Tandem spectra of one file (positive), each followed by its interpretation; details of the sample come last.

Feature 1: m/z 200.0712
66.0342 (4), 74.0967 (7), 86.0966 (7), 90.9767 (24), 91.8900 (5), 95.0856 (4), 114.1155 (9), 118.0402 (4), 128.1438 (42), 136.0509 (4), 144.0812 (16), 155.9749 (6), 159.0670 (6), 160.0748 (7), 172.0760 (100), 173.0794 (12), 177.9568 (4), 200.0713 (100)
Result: Neutral losses: CO to 172.0760. Fragments with one fitting formula: 159.0670 C8H7N4+, 144.0812 C10H10N+. Formula: undetermined. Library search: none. It comes off at 8.3 min.

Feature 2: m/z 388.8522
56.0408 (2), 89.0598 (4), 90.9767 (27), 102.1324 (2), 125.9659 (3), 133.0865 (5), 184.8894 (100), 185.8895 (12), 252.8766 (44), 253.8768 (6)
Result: Likely inorganic or metal-containing ion. Confidence 0.80. It comes off at 8.3 min.

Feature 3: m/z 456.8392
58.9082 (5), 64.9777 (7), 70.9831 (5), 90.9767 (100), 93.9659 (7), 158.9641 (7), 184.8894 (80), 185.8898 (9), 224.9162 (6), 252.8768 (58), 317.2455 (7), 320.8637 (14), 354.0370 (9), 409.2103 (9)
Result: Likely inorganic or metal-containing ion. Confidence 0.80. It comes off at 8.3 min.

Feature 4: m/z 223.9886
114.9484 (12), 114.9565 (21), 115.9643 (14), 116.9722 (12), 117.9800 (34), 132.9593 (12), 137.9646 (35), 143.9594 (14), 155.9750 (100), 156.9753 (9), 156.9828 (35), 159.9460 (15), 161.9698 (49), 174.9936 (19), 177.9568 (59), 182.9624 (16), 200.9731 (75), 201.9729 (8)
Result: Likely inorganic or metal-containing ion. Confidence 0.80. It comes off at 8.3 min.

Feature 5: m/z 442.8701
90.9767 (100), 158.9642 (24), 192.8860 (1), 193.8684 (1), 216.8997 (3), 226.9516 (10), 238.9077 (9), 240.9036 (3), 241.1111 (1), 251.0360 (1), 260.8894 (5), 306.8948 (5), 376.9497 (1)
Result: Likely inorganic or metal-containing ion. Confidence 0.80. It comes off at 8.3 min.

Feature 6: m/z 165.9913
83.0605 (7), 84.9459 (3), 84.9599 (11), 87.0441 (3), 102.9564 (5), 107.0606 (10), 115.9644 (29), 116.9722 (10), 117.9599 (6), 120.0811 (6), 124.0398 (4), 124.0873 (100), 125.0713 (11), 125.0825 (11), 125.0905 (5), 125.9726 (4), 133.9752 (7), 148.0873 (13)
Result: Likely inorganic or metal-containing ion. This scan alone may not settle the call. Confidence 0.78. It comes off at 8.3 min.

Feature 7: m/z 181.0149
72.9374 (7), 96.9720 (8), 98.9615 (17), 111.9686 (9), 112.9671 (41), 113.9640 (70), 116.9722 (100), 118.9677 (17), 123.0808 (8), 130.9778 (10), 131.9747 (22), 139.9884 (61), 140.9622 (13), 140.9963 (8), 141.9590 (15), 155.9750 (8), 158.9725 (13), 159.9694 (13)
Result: Likely inorganic or metal-containing ion. Confidence 0.80. It comes off at 8.3 min.

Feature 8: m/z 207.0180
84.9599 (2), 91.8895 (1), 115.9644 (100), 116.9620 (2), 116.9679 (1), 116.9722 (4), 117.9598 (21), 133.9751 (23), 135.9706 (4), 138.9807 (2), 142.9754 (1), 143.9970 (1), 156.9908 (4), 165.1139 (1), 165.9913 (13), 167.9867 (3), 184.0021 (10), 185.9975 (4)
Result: Likely inorganic or metal-containing ion. Confidence 0.80. It comes off at 8.3 min.

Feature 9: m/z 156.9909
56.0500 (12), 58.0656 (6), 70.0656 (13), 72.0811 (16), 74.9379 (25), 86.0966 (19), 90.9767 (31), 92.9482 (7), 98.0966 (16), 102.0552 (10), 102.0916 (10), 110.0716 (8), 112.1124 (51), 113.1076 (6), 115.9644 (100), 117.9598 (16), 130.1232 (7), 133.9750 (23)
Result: Likely inorganic or metal-containing ion. This scan alone may not settle the call. Confidence 0.78. It comes off at 8.3 min.

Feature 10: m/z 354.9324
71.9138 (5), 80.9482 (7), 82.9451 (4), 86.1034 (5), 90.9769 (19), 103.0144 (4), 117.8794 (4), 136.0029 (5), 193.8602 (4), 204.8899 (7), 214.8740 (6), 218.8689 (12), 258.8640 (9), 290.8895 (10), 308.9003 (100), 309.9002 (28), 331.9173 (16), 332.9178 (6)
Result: Likely inorganic or metal-containing ion. Confidence 0.80. It comes off at 8.3 min.

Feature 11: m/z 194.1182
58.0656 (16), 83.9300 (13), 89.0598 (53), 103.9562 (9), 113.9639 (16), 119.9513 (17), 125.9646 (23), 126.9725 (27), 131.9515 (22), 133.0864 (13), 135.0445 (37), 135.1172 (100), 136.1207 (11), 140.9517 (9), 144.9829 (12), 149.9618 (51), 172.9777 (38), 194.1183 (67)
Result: Neutral losses: C3H9N to 135.0445. Ion formula probably C11H16NO2+. This scan alone may not settle the call. It comes off at 8.3 min.

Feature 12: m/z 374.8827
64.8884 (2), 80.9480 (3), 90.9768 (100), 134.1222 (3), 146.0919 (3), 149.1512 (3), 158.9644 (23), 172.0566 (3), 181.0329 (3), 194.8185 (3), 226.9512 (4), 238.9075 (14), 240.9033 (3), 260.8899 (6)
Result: Likely inorganic or metal-containing ion. Confidence 0.80. It comes off at 8.3 min.

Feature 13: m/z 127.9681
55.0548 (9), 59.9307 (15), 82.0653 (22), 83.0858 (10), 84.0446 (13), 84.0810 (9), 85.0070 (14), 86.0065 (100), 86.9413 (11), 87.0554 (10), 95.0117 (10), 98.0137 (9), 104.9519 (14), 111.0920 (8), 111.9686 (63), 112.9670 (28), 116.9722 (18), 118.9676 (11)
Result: Formula: undetermined. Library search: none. It comes off at 8.3 min.

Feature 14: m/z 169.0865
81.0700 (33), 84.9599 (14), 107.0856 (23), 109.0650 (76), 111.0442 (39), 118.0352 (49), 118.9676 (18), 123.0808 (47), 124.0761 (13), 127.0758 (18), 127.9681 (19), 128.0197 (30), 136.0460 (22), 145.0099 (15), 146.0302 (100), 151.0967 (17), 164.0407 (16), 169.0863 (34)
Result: Neutral losses: C2H2O to 127.0758, C2H4O2 to 109.0650. Ion C9H13O3+, likely [M+H]+ of C9H12O3; structure open. Some main peaks are unassigned, so the spectrum may be mixed. It comes off at 8.4 min.

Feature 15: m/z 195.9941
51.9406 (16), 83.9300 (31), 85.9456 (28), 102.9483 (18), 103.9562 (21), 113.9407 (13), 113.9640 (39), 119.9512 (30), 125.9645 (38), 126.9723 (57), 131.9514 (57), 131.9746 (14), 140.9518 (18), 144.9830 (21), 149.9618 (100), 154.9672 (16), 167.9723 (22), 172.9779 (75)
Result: Likely inorganic or metal-containing ion. Confidence 0.80. It comes off at 8.4 min.

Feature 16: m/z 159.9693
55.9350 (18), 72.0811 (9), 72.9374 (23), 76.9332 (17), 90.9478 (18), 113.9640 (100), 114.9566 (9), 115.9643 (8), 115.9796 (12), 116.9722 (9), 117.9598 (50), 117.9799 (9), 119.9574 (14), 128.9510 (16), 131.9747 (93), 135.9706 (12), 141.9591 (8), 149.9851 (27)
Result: Likely inorganic or metal-containing ion. Confidence 0.80. It comes off at 8.4 min.

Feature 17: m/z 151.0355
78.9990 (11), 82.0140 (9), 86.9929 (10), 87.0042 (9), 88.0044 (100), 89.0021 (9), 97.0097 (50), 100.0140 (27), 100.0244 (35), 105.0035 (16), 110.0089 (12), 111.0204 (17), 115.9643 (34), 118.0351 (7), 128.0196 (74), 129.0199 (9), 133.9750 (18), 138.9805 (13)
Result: Probably not a sample metabolite as such: magnesium adduct ion, MgC5H7N2O2+. This scan alone may not settle the call. Confidence 0.77. It comes off at 8.4 min.

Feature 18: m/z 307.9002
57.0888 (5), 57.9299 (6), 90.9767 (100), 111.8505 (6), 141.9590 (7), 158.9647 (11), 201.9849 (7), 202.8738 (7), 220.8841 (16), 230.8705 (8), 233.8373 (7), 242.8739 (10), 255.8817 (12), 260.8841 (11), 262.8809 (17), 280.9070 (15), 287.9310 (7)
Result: Likely inorganic or metal-containing ion. Confidence 0.80. It comes off at 8.4 min.

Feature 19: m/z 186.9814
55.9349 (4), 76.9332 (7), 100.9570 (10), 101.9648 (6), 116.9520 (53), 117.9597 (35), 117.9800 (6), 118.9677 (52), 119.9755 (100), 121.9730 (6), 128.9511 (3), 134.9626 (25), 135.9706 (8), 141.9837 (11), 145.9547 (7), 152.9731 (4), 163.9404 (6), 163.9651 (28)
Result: Likely inorganic or metal-containing ion. Confidence 0.80. It comes off at 8.4 min.

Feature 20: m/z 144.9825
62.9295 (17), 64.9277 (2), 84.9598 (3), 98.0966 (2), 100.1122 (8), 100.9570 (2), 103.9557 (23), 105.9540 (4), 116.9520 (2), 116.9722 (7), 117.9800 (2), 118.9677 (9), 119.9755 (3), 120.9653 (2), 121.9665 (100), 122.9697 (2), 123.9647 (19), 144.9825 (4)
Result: Likely inorganic or metal-containing ion. Confidence 0.80. It comes off at 8.4 min.

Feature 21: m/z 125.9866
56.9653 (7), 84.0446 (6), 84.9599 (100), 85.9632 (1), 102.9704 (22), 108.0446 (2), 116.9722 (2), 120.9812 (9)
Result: Probably not a sample metabolite as such: calcium adduct ion, CaC3H4NO2+. Confidence 0.65. It comes off at 8.4 min.

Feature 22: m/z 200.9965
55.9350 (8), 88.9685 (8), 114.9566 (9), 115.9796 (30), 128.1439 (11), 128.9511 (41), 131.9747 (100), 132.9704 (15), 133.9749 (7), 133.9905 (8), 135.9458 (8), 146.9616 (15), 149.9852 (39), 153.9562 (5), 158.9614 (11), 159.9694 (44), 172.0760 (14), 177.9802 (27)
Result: Likely inorganic or metal-containing ion. Confidence 0.80. It comes off at 8.4 min.

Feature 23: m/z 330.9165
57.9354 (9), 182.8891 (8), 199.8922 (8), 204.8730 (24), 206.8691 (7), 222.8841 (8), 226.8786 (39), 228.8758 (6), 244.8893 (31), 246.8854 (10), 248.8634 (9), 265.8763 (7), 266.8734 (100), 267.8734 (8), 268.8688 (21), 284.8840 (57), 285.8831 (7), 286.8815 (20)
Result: Likely inorganic or metal-containing ion. Confidence 0.80. It comes off at 8.4 min.

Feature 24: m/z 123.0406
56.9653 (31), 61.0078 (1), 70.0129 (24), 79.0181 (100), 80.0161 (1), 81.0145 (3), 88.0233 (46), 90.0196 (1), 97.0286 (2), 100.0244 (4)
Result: Probably not a sample metabolite as such: magnesium adduct ion, MgC4H7N2O+. Confidence 0.75. It comes off at 8.4 min.

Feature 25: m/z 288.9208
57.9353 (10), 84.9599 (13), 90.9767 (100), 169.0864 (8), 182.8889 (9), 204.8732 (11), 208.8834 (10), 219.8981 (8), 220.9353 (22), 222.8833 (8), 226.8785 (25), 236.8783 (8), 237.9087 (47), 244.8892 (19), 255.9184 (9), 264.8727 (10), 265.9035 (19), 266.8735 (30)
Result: Likely inorganic or metal-containing ion. Confidence 0.80. It comes off at 8.4 min.

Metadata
Sample origin: Mus musculus
Acquired on: Q Exactive
Sample metadata: material: feces; treatment: mono-colonized with Bacteroides fragilis
Study: Mono-Colonized GF Reporter Mice
Tags: Germ-free, Mouse
Accession: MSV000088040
